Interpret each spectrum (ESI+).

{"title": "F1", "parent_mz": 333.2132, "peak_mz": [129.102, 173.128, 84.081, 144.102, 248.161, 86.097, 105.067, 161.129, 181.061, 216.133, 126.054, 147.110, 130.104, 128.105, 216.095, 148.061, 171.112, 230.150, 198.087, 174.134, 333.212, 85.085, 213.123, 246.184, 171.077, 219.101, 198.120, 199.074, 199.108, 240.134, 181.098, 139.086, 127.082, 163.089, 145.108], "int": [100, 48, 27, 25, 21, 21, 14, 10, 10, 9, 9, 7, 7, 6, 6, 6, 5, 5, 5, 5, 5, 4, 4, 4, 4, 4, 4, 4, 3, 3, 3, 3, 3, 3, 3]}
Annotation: Fragments with one fitting formula: 173.128 C8H17N2O2+, 171.112 C8H15N2O2+, 144.102 C7H14NO2+. Retention 0.5 min.

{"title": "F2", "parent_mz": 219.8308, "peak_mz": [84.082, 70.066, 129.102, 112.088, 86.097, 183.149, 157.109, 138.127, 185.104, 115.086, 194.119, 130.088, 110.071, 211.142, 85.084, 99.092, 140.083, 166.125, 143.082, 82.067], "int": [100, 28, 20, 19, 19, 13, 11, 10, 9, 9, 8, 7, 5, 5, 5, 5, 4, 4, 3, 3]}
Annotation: Unknown. Retention 0.4 min.

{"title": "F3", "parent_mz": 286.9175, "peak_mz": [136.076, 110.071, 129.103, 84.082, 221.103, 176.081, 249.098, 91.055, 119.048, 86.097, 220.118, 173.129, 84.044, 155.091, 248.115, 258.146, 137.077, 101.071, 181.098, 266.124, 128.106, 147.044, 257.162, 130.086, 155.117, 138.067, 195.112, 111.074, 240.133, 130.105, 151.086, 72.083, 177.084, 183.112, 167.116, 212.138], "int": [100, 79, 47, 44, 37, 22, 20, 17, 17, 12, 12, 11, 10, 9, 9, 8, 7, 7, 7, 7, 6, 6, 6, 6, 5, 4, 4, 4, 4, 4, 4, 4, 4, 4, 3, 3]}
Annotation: Fragments with one fitting formula: 86.097 C5H12N+, 84.044 C4H6NO+. Retention 0.6 min.

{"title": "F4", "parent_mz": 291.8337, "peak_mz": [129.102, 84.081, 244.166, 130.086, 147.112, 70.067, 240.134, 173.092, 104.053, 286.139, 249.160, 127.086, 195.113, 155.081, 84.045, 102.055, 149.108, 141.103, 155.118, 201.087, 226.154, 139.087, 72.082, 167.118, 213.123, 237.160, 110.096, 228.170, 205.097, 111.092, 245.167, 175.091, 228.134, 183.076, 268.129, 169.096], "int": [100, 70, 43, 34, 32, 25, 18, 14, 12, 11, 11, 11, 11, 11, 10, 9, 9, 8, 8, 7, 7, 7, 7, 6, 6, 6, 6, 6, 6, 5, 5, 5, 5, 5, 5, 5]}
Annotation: No annotation. Retention 0.6 min.

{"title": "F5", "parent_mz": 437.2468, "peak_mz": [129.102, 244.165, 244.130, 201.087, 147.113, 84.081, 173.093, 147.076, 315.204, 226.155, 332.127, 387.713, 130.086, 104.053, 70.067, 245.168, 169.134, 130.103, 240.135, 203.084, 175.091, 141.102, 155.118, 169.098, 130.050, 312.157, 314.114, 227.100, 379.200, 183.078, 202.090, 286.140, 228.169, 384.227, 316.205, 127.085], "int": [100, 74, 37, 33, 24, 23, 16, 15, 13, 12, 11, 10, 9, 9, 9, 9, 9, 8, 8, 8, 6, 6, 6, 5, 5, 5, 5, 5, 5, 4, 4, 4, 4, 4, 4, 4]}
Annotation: Fragments with one fitting formula: 169.134 C9H17N2O+, 155.118 C8H15N2O+, 147.076 C5H11N2O3+, 141.102 C7H13N2O+, 130.086 C6H12NO2+, 130.050 C5H8NO3+, 84.081 C5H10N+. Retention 0.6 min.

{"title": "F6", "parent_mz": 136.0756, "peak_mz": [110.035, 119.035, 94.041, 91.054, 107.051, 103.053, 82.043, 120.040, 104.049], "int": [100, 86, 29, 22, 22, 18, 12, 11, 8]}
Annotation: The ion is C8H10NO+. A better scan would help confirm this. Retention 0.4 min.

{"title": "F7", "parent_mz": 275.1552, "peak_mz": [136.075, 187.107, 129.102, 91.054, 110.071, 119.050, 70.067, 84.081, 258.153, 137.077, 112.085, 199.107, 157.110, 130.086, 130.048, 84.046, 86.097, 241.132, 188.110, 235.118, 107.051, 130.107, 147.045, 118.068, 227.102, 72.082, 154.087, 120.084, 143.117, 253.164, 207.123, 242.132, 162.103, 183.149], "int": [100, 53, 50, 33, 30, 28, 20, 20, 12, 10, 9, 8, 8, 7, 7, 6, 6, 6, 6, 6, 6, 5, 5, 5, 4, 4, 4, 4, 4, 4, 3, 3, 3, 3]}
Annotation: Fragments with one fitting formula: 130.086 C6H12NO2+, 110.071 C5H8N3+, 91.054 C7H7+, 84.081 C5H10N+. Retention 0.4 min.

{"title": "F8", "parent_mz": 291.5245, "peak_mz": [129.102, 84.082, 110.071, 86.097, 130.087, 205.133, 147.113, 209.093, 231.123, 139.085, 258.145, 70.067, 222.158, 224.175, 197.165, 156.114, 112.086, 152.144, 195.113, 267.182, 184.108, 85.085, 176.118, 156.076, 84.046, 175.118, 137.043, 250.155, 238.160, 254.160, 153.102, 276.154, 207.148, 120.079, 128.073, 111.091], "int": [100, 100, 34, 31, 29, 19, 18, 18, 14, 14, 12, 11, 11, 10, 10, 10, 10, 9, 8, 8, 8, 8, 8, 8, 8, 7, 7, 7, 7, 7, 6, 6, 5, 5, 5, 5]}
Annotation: Unknown. Retention 0.3 min.

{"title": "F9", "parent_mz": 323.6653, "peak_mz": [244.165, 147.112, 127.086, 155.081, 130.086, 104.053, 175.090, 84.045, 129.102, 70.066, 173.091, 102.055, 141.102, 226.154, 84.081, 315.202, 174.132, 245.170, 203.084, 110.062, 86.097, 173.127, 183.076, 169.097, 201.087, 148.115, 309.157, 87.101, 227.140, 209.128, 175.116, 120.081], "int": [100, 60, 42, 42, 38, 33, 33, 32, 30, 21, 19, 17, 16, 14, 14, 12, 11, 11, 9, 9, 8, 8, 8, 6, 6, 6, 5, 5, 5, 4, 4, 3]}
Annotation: Fragments with one fitting formula: 102.055 C4H8NO2+. Retention 0.5 min.

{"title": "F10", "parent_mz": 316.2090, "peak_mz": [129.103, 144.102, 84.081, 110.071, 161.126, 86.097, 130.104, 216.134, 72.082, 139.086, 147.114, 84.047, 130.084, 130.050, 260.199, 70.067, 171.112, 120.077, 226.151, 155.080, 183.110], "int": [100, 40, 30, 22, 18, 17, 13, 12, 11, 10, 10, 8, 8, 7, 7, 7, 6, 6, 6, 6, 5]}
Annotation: Fragments with one fitting formula: 86.097 C5H12N+, 84.081 C5H10N+. Retention 0.4 min.

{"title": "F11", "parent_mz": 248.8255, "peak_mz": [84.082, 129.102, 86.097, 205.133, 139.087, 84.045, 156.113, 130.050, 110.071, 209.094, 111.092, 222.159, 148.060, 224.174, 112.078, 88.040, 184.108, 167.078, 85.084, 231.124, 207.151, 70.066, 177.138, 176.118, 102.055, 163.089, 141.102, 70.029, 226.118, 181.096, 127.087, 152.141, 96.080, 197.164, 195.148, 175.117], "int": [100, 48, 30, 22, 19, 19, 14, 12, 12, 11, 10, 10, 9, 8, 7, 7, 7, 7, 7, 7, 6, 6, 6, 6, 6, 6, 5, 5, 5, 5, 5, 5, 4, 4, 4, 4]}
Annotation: Unknown. Retention 0.4 min.

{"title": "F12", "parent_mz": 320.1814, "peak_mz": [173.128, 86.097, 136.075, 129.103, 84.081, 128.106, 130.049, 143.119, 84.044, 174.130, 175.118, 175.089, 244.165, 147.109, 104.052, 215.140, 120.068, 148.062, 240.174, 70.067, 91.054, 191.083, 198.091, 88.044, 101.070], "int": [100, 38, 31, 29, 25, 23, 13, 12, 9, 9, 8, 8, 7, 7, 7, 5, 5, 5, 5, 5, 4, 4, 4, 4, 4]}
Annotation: Best ion formula, uncertain: C13H26N3O6+. Confidence 0.52. Retention 0.5 min.
Chance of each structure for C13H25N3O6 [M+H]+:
  Ser-Leu-Thr, CC(C)CC(NC(=O)C(N)CO)C(=O)NC(C(=O)O)C(C)O 0.14
  Ser-Ile-Thr, CCC(C)C(NC(=O)C(N)CO)C(=O)NC(C(=O)O)C(C)O 0.07
  not listed 0.79
Peak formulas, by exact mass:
  84.044 C4H6NO+
  84.081 C5H10N+
  91.054 C7H7+
  101.070 C4H9N2O+
  128.106 C7H14NO+
  130.049 C5H8NO3+
  136.075 C8H10NO+
  173.128 C8H17N2O2+
  244.165 C11H22N3O3+ loss of C2H4O3

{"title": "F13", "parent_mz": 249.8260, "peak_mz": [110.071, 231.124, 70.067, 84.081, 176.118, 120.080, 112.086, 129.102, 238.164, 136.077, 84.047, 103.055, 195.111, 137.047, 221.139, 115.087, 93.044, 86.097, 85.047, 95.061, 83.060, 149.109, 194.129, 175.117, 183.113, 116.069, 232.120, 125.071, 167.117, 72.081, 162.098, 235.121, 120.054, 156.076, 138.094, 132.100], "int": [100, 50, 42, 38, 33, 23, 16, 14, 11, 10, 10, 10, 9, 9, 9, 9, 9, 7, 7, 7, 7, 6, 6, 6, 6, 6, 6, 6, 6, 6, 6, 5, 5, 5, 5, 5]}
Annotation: Not annotated. Retention 0.4 min.

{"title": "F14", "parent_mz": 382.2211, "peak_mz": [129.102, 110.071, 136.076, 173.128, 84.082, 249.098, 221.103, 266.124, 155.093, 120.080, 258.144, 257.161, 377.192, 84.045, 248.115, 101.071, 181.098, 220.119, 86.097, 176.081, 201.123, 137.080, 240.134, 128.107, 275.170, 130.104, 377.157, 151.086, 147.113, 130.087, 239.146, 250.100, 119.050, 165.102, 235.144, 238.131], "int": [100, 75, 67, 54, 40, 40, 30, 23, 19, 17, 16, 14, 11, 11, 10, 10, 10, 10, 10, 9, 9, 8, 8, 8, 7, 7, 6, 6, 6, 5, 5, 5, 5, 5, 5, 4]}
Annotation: Fragments with one fitting formula: 173.128 C8H17N2O2+, 155.093 C6H11N4O+, 151.086 C8H11N2O+, 147.113 C6H15N2O2+, 136.076 C8H10NO+, 128.107 C7H14NO+, 110.071 C5H8N3+, 101.071 C4H9N2O+. Retention 0.6 min.

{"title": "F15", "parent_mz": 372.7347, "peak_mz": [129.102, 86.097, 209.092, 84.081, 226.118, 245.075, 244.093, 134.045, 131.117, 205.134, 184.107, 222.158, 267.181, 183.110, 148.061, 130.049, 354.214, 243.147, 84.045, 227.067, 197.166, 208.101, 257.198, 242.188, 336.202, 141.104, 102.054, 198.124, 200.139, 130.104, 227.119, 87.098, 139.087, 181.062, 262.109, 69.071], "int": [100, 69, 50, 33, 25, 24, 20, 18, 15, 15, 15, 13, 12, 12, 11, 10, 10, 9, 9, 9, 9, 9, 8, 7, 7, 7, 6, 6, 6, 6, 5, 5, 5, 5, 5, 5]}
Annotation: Fragments with one fitting formula: 148.061 C5H10NO4+, 131.117 C6H15N2O+. Retention 0.4 min.

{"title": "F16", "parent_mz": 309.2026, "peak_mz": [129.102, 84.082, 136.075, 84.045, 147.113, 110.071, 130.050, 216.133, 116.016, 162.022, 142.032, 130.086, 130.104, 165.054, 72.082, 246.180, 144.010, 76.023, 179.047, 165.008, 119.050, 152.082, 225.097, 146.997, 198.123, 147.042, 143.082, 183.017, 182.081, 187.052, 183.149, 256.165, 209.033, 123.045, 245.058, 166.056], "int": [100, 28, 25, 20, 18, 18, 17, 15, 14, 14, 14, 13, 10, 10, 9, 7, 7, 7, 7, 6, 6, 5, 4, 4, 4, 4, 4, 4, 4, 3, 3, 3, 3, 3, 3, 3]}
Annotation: Fragments with one fitting formula: 152.082 C7H10N3O+, 147.113 C6H15N2O2+, 110.071 C5H8N3+. Retention 0.3 min.

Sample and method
Species: Mus musculus
Acquired on: impact
Method: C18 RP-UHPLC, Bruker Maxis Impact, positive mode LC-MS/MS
Tags: GNPS, Metabolomics, mus musculus
